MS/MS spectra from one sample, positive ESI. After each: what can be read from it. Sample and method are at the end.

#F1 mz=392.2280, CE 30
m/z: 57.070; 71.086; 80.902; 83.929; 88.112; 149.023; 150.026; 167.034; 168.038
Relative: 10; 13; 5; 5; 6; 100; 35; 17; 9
ion: C4H9+; C5H11+; -; -; -; C8H5O3+; -; C8H7O4+; -
Which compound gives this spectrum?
Ion formula probably C18H34NO8+. This spectrum alone may not be enough to confirm it. The spectrum may be mixed. Eluted at 14.1 min.

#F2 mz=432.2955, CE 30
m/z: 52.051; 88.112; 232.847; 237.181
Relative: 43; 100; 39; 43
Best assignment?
Ion formula probably C22H42NO7+. A better scan would help confirm this. The spectrum may be mixed. Eluted at 14.2 min.

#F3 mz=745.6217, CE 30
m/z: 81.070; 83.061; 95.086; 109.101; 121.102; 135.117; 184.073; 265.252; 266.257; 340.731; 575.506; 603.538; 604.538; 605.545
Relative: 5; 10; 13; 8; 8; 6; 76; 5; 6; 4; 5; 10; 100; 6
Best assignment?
Ion formula probably C42H86N2O6P+. The spectrum may be mixed. Eluted at 14.2 min.

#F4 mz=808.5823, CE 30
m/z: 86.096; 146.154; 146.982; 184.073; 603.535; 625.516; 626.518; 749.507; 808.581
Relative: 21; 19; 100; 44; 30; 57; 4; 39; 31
ion: C5H12N+; C8H20NO+; C2H5NaO4P+; -; C39H71O4+; -; -; C41H75NaO8P+ loss of C3H9N; precursor
Which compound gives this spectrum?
Ion formula probably C44H84NNaO8P+. Class: Glycerophospholipids. Eluted at 14.2 min.

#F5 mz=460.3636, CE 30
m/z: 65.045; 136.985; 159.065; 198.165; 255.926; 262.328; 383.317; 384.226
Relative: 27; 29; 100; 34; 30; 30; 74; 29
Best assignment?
Ion formula probably C25H50NO6+. Eluted at 14.2 min.

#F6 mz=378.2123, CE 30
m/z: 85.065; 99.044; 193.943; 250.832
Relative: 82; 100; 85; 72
ion: C5H9O+; C5H7O2+; -; -
What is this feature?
Ion formula probably C17H32NO8+. Eluted at 14.2 min.

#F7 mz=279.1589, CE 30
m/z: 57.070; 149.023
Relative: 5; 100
ion: C4H9+; C8H5O3+
Best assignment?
C16H23O4+; most likely C16H22O4 as [M+H]+. No structure assigned. Class: Benzene and substituted derivatives. Eluted at 14.2 min.
Ranked candidates for C16H22O4 [M+H]+: Dibutyl phthalate, CCCCOC(=O)c1ccccc1C(=O)OCCCC (0.30); Diisobutyl phthalate, CC(C)COC(=O)c1ccccc1C(=O)OCC(C)C (0.15); Octyl hydrogen phthalate, CCCCCCCCOC(=O)c1ccccc1C(=O)O (0.05); something else (0.50)

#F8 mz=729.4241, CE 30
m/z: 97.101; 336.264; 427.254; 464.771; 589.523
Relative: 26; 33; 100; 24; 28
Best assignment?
Tentative formulas, best first: C32H66NaO16+ (67% of fragment height). Small ions: 97.101 C7H13+. Eluted at 14.2 min.

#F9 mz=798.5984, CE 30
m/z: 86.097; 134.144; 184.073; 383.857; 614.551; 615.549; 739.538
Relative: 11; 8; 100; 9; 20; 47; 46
ion: C5H12N+; -; C5H15NO4P+; -; C40H72NO3+; C44H71O+; -
What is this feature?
Ion formula probably C45H85NO8P+. Class: Glycerophospholipids. Eluted at 14.2 min.

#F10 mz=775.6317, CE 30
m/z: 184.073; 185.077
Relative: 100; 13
ion: C5H15NO4P+; -
Best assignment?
Probably SM 38:1;O3, C43H88N2O7P, as [M]+. Eluted at 14.2 min.

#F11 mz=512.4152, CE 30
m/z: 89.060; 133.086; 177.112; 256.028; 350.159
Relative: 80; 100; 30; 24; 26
ion: C4H9O2+; C6H13O3+; C8H17O4+; -; -
What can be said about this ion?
C26H58NO8+; most likely C26H54O8 as [M+NH4]+. No structure assigned. Eluted at 14.2 min.
Ranked candidates for C26H54O8 [M+NH4]+: Dodecylheptaglycol, CCCCCCCCCCCCOCCOCCOCCOCCOCCOCCOCCO (0.26); something else (0.74)

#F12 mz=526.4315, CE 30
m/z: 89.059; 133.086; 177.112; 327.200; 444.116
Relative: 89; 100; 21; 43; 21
ion: -; -; -; C14H31O8+; -
Best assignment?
C27H60NO8+; most likely C27H56O8 as [M+NH4]+. No structure assigned. Class: Organooxygen compounds. Eluted at 14.2 min.
Ranked candidates for C27H56O8 [M+NH4]+: CCCCCCCCCCCCCOCCOCCOCCOCCOCCOCCOCCO (0.18); something else (0.82)

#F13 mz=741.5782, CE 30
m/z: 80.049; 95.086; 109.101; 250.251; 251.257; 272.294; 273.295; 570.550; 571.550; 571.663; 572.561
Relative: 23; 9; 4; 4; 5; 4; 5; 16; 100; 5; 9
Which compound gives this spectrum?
Small ions: 95.086 C7H11+, 80.049 C5H6N+. Eluted at 14.3 min.

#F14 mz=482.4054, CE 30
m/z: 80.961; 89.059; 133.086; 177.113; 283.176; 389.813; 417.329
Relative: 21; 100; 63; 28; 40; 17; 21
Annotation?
C25H56NO7+; most likely C25H52O7 as [M+NH4]+. No structure assigned. Class: Organooxygen compounds. A better scan would help confirm this. Eluted at 14.3 min.
Ranked candidates for C25H52O7 [M+NH4]+: CCCCCCCCCCCCCOCCOCCOCCOCCOCCOCCO (0.30); CCCCCCCCCCCC(C)OCCOCCOCCOCCOCCOCCO (in silico) (0.04); CC(C)CCCCCCCCCCOCCOCCOCCOCCOCCOCCO (0.03); something else (0.63)

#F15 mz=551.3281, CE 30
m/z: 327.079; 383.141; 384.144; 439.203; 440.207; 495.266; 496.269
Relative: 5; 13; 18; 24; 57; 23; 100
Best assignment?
Ion formula probably C34H48O4P+. A better scan would help confirm this. Eluted at 14.3 min.

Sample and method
Source: Caenorhabditis elegans
Mass spectrometer: Thermo Orbitrap ID-X Tribrid
Study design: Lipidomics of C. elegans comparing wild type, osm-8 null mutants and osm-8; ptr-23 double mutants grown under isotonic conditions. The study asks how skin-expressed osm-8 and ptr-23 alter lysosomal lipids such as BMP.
This injection: method: positive mode lipidomics, C18; genotype: osm-8(dr170) mutant; material: whole worms (day 1 adults); medium: NGM plates with OP50, 51 mM NaCl; time: day 1 adult
Title: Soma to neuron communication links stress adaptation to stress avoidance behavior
